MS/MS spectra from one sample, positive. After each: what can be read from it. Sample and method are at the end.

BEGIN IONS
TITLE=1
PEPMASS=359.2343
160.075 9 C10H10NO+
162.092 17 C10H12NO+
164.104 5
189.081 7
208.096 11 C11H14NO3+
272.202 7
301.197 5
345.211 5
357.292 7
359.233 100 C21H31N2O3+ precursor
END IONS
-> C21H31N2O3+; most likely C21H30N2O3 as [M+H]+. No structure assigned. A better scan would help confirm this. Eluted at 359 s.

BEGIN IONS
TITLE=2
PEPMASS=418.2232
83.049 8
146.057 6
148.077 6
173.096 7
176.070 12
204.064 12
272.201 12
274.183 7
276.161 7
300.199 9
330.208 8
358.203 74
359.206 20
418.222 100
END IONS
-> Mass differences fit C2H4O2 to 358.203. Low-mass fragments fit 83.049 C5H7O+. No confident formula. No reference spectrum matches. Eluted at 368 s.

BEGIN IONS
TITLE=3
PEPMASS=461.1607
121.029 26 C7H5O2+
137.059 88 C8H9O2+
161.060 41 C10H9O2+
199.075 29 C13H11O2+
230.249 18
231.080 26 C17H11O+
259.076 34 C18H11O2+
260.082 26 C18H12O2+•
263.106 22 C18H15O2+
276.074 21
291.100 100 C19H15O3+
292.106 33
415.291 17
459.317 19
END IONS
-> C27H25O7+; most likely C27H24O7 as [M+H]+. No structure assigned. Eluted at 369 s.

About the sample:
Source given for the study: food metagenome
Mass spectrometer: maXis
Material: Carrot_juice
Method: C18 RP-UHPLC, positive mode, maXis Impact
Extract: ethanol
Title: GFOP - Food - Plate8 normalLQ
Tags: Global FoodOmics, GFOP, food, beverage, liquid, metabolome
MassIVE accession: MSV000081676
